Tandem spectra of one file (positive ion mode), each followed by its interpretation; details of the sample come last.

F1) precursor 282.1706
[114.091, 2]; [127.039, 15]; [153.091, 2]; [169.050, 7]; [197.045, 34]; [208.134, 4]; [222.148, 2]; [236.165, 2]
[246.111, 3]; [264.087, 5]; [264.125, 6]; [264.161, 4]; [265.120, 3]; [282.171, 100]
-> Ion C15H24NO4+, likely [M+H]+ of C15H23NO4; structure open. RT = 163 s

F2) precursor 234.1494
[146.096, 1] C10H12N+ (C4H8O2 lost); [160.112, 1] C11H14N+ (C3H6O2 lost); [161.120, 1] C11H15N+•; [174.091, 1] C11H12NO+ (C3H8O lost); [174.128, 1] C12H16N+ (C2H4O2 lost); [188.107, 2] C12H14NO+ (C2H6O lost); [188.144, 2] C13H18N+ (CH2O2 lost); [199.097, 1]
[206.118, 1] C12H16NO2+ (C2H4 lost); [216.102, 3]; [216.139, 2] C14H18NO+ (H2O lost); [216.175, 1]; [217.106, 1]; [234.149, 100] C14H20NO2+ (precursor)
-> Composition C14H20NO2+; not identified further. Estimated probability 0.93. RT = 169 s

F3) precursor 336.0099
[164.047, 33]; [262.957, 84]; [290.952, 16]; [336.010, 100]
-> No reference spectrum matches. Tentative formulas, best first: C8H12NNaO10P+ 0.44; C15H11ClNO4S+ 0.13. Precursor loses C2H7N to 290.952. RT = 169 s

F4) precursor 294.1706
[83.049, 1] C5H7O+; [96.081, 2] C6H10N+ (C10H14O4 lost); [97.029, 1] C5H5O2+ (C11H19NO2 lost); [101.060, 4] C5H9O2+ (C11H15NO2 lost); [230.154, 2] C15H20NO+ (CH2O2 + H2O lost); [234.149, 1] C14H20NO2+ (C2H4O2 lost); [248.166, 1]; [249.124, 1]
[250.182, 1]; [276.089, 1]; [276.125, 4]; [276.160, 5] C16H22NO3+ (H2O lost); [277.119, 2]; [294.170, 100] C16H24NO4+ (precursor)
-> Best ion formula, uncertain: C16H24NO4+. Estimated probability 0.82. RT = 156 s

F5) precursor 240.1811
[89.060, 50] C4H9O2+ (C6H17NO3 lost); [107.070, 5] C4H11O3+ (piece *OCCOCCO); [133.086, 32]; [151.097, 6] C6H15O4+ (piece *OCCOCCOCCO); [177.112, 7] C8H17O4+ (C2H9NO lost); [195.123, 100] C8H19O5+ (C2H7N lost)
-> Likely 3,6,9,12-Tetraoxatetradecan-1-ol, CCOCCOCCOCCOCCO (C10H22O5, [M+NH4]+). Class: Organooxygen compounds. Estimated probability 0.73. RT = 109 s.
Candidates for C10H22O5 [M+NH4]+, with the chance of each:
  3,6,9,12-Tetraoxatetradecan-1-ol, CCOCCOCCOCCOCCO: 0.73
  none of these: 0.27

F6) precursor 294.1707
[86.060, 1] C4H8NO+; [101.060, 1] C5H9O2+ (C11H15NO2 lost); [112.112, 1] C7H14N+ (C9H10O4 lost); [156.102, 2] C8H14NO2+ (C8H10O2 lost); [182.081, 1] C9H12NO3+ (C7H12O lost); [208.133, 1] C12H18NO2+ (C4H6O2 lost); [230.118, 1] C14H16NO2+ (C2H8O2 lost); [234.150, 1] C14H20NO2+ (C2H4O2 lost)
[248.165, 1] C15H22NO2+ (CH2O2 lost); [276.087, 2]; [276.126, 4]; [276.161, 2]; [277.119, 2]; [294.171, 100] C16H24NO4+ (precursor)
-> Best ion formula, uncertain: C16H24NO4+. Estimated probability 0.82. RT = 140 s

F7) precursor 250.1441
[84.045, 2] C4H6NO+ (C10H14O2 lost); [126.055, 4] C6H8NO2+ (C8H12O lost); [140.071, 3] C7H10NO2+ (C7H10O lost); [158.081, 3] C7H12NO3+ (C7H8 lost); [176.107, 3] C11H14NO+ (C3H6O2 lost); [182.082, 4] C9H12NO3+ (C5H8 lost); [188.127, 4]; [190.123, 3] C12H16NO+ (C2H4O2 lost)
[200.092, 4]; [204.139, 2] C13H18NO+ (CH2O2 lost); [218.103, 2]; [232.097, 4]; [232.135, 5]; [250.144, 100] C14H20NO3+ (precursor)
-> Composition C14H20NO3+; not identified further. Estimated probability 1.00. RT = 108 s

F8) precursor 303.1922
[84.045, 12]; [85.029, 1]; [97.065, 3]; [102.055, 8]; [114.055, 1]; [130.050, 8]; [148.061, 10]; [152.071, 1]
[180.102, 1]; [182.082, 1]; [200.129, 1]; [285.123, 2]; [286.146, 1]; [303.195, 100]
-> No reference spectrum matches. No formula scored well. By mass alone: 148.061 C5H10NO4+, 130.050 C5H8NO3+, 114.055 C5H8NO2+, 102.055 C4H8NO2+, 97.065 C6H9O+, 85.029 C4H5O2+, 84.045 C4H6NO+. Often a marker: 84.045 (glutamate or glutamine fragment); isomers are possible. RT = 113 s

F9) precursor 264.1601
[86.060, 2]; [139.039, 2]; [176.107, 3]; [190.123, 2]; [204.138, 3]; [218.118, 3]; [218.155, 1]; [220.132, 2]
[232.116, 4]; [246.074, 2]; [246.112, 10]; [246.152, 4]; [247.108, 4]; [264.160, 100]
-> Best ion formula, uncertain: C15H22NO3+. RT = 164 s

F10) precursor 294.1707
[111.044, 1] C6H7O2+ (C10H17NO2 lost); [113.060, 1] C6H9O2+ (C10H15NO2 lost); [126.055, 1] C6H8NO2+ (C10H16O2 lost); [139.123, 1]; [157.050, 1] C7H9O4+ (C9H15N lost); [194.118, 1] C11H16NO2+ (C5H8O2 lost); [234.150, 2] C14H20NO2+ (C2H4O2 lost); [244.119, 1]
[262.128, 1]; [276.088, 1]; [276.125, 2]; [276.162, 1]; [277.119, 1]; [294.171, 100] C16H24NO4+ (precursor)
-> Best ion formula, uncertain: C16H24NO4+. Estimated probability 0.81. RT = 127 s

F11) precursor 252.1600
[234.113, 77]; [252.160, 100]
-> Best ion formula, uncertain: C14H22NO3+. Another ion of the same compound would help confirm this. RT = 111 s

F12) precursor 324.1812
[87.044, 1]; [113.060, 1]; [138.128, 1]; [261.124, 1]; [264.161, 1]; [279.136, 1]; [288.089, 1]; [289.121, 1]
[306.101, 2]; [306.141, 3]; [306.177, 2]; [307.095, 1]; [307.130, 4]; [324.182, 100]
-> Best ion formula, uncertain: C17H26NO5+. This scan alone may not settle the call. RT = 138 s

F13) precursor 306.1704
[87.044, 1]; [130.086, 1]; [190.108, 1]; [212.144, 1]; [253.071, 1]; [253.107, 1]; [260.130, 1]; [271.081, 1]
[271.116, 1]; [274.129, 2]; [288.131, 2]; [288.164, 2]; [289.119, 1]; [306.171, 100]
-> Best ion formula, uncertain: C17H24NO4+. RT = 151 s

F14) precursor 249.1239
[111.044, 1] C6H7O2+ (C7H10N2O lost); [127.039, 1] C6H7O3+ (C7H10N2 lost); [152.071, 1] C8H10NO2+ (C5H7NO lost); [176.107, 2] C11H14NO+ (C2H3NO2 lost); [189.103, 2] C11H13N2O+ (C2H4O2 lost); [203.119, 4] C12H15N2O+ (CH2O2 lost); [204.102, 2] C12H14NO2+ (CH3NO lost); [205.134, 2] C12H17N2O+ (CO2 lost)
[217.097, 2] C12H13N2O2+ (CH4O lost); [231.079, 2]; [231.114, 11] C13H15N2O2+ (H2O lost); [231.149, 8]; [232.097, 2] C13H14NO3+ (NH3 lost); [249.124, 100] C13H17N2O3+ (precursor)
-> Composition C13H17N2O3+; not identified further. This scan alone may not settle the call. Estimated probability 0.96. RT = 136 s

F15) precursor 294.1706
[102.055, 2] C4H8NO2+ (C12H16O2 lost); [120.081, 2] C8H10N+ (C8H14O4 lost); [177.076, 3]; [230.118, 1] C14H16NO2+ (C2H8O2 lost); [230.154, 2] C15H20NO+ (CH2O2 + H2O lost); [234.149, 2] C14H20NO2+ (C2H4O2 lost); [248.092, 2]; [248.165, 2] C15H22NO2+ (CH2O2 lost)
[258.111, 2]; [276.084, 2]; [276.125, 4]; [276.161, 5] C16H22NO3+ (H2O lost); [277.121, 2]; [294.171, 100] C16H24NO4+ (precursor)
-> Composition C16H24NO4+; not identified further. This scan alone may not settle the call. Estimated probability 0.95. RT = 161 s

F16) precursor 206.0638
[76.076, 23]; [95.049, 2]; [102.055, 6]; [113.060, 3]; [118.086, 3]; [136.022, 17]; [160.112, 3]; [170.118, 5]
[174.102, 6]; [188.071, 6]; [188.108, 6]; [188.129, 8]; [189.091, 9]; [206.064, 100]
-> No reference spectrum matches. No formula scored well. By mass alone: 95.049 C6H7O+, 76.076 C3H10NO+. RT = 112 s

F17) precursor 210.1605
[84.081, 5] C5H10N+ (C6H10N2O lost); [87.044, 2]; [111.092, 12] C6H11N2+ (C5H9NO lost); [150.091, 1] C9H12NO+ (C2H8N2 lost); [164.070, 2]; [164.107, 10] C10H14NO+ (CH6N2 lost); [165.139, 2] C10H17N2+ (CH3NO lost); [181.134, 2] C10H17N2O+ (CH3N lost)
[182.165, 21] C10H20N3+ (CO lost); [192.065, 1]; [192.102, 32]; [192.137, 2]; [192.175, 2]; [210.160, 100] C11H20N3O+ (precursor)
-> Composition C11H20N3O+; not identified further. Class: Carboxylic acids and derivatives. This scan alone may not settle the call. Estimated probability 0.96. RT = 149 s

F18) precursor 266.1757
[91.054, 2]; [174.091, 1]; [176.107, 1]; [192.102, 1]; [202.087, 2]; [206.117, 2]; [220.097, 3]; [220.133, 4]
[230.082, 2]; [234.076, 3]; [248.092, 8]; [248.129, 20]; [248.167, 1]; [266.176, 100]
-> Composition C15H24NO3+; not identified further. RT = 162 s

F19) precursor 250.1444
[111.044, 3] C6H7O2+ (C8H13NO lost); [126.055, 1] C6H8NO2+ (C8H12O lost); [176.107, 3] C11H14NO+ (C3H6O2 lost); [188.107, 1] C12H14NO+ (C2H6O2 lost); [188.127, 3]; [190.123, 3] C12H16NO+ (C2H4O2 lost); [204.101, 2] C12H14NO2+ (C2H6O lost); [204.139, 2] C13H18NO+ (CH2O2 lost)
[206.118, 2] C12H16NO2+ (C2H4O lost); [218.103, 3]; [232.096, 4]; [232.116, 2]; [232.135, 4]; [250.144, 100] C14H20NO3+ (precursor)
-> Best ion formula, uncertain: C14H20NO3+. Estimated probability 0.76. RT = 115 s

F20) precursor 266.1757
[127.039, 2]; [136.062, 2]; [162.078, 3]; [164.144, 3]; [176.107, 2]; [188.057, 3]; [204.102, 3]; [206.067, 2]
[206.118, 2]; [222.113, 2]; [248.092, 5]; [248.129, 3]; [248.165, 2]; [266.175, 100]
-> Composition C15H24NO3+; not identified further. RT = 135 s

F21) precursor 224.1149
[101.060, 2] C5H9O2+ (C4H5N5 lost); [150.027, 2]; [164.107, 1]; [167.093, 1] C7H11N4O+ (C2H3NO lost); [178.047, 1]; [178.086, 3] C8H10N4O+•; [178.122, 2]; [188.106, 2]
[192.065, 2] C8H8N4O2+•; [206.081, 7] C9H10N4O2+•; [206.118, 4]; [206.154, 2]; [209.091, 10] C8H11N5O2+•; [224.114, 100] C9H14N5O2+ (precursor)
-> Ion C9H14N5O2+, likely [M+H]+ of C9H13N5O2; structure open. This scan alone may not settle the call. Estimated probability 0.75. RT = 134 s.
Candidates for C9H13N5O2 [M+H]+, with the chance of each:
  8-(dimethylamino)-3,7-dimethylpurine-2,6-dione, CN(C)c1nc2c(c(=O)[nH]c(=O)n2C)n1C: 0.10
  none of these: 0.90

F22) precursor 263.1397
[87.044, 8] C4H7O2+ (C10H12N2O lost); [115.039, 1] C5H7O3+ (C9H12N2 lost); [127.039, 3] C6H7O3+ (C8H12N2 lost); [189.103, 2] C11H13N2O+ (C3H6O2 lost); [201.139, 2] C13H17N2+ (CH2O3 lost); [203.119, 3] C12H15N2O+ (C2H4O2 lost); [217.098, 1] C12H13N2O2+ (C2H6O lost); [217.135, 4]
[227.082, 3]; [231.113, 10] C13H15N2O2+ (CH4O lost); [245.093, 9]; [245.129, 18] C14H17N2O2+ (H2O lost); [246.113, 2] C14H16NO3+ (NH3 lost); [263.140, 100] C14H19N2O3+ (precursor)
-> Best ion formula, uncertain: C14H19N2O3+. Estimated probability 0.75. RT = 163 s

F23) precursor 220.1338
[82.065, 2] C5H8N+ (C8H10O2 lost); [83.049, 6] C5H7O+ (C8H11NO lost); [84.045, 5] C4H6NO+ (C9H12O lost); [110.060, 3] C6H8NO+ (C7H10O lost); [111.044, 11] C6H7O2+ (C7H11N lost); [113.060, 11] C6H9O2+ (C7H9N lost); [126.055, 6] C6H8NO2+ (C7H10 lost); [128.071, 12] C6H10NO2+ (C7H8 lost)
[152.071, 3] C8H10NO2+ (C5H8 lost); [170.081, 24]; [174.128, 2] C12H16N+ (CH2O2 lost); [188.092, 4]; [202.122, 3] C13H16NO+ (H2O lost); [220.133, 100] C13H18NO2+ (precursor)
-> Ion C13H18NO2+, likely [M+H]+ of C13H17NO2; structure open. Estimated probability 0.78. RT = 114 s

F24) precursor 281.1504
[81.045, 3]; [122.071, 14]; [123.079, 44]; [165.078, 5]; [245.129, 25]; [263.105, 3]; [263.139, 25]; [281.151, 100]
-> Composition C14H21N2O4+; not identified further. RT = 123 s

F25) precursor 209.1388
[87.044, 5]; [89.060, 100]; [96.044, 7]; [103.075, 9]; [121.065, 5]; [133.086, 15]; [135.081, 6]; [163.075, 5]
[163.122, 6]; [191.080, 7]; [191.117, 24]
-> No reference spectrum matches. Tentative formulas, best first: C9H21O5+ 0.56. Top candidate: [M+H]+ of C9H20O5. If C9H21O5+: fragments: 133.086 C6H13O3+, 121.065 C8H9O+, 103.075 C5H11O2+, 89.060 C4H9O2+, 87.044 C4H7O2+. RT = 160 s

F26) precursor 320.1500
[202.123, 5] C13H16NO+ (C4H6O4 lost); [206.050, 15]; [230.117, 2] C14H16NO2+ (C3H6O3 lost); [230.154, 33] C15H20NO+ (C2H2O4 lost); [240.139, 2] C16H18NO+ (CH4O4 lost); [256.133, 2] C16H18NO2+ (CH2O2 + H2O lost); [258.150, 16] C16H20NO2+ (CH2O3 lost); [260.111, 2]
[267.086, 2]; [276.159, 6] C16H22NO3+ (CO2 lost); [285.095, 2]; [302.115, 3]; [302.145, 3]; [320.150, 100] C17H22NO5+ (precursor)
-> Ion C17H22NO5+, likely [M+H]+ of C17H21NO5; structure open. Estimated probability 0.85. RT = 147 s

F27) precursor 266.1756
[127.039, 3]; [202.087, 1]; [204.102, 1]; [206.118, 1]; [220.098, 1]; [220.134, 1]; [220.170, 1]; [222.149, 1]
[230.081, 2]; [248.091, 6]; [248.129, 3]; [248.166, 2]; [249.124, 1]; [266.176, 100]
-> Best ion formula, uncertain: C15H24NO3+. RT = 129 s

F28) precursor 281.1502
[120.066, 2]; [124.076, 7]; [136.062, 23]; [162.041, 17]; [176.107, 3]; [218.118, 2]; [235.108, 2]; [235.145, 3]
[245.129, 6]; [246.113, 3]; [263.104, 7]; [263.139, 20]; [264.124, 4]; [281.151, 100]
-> Best ion formula, uncertain: C14H21N2O4+. RT = 151 s

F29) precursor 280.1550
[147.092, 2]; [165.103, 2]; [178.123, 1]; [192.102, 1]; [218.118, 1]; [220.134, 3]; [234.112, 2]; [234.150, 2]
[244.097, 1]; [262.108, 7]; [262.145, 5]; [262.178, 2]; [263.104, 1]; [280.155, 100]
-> Best ion formula, uncertain: C15H22NO4+. RT = 130 s

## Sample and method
Source given for the study: environmental samples
Acquired on: Q Exactive
Preparation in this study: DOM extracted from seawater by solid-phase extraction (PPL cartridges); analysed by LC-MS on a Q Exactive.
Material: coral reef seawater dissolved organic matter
Method: Q Exactive LC-MS
Setting: coral reef
Extract: solid-phase extraction (PPL)
Title: DOM - Curacao Coral Reef
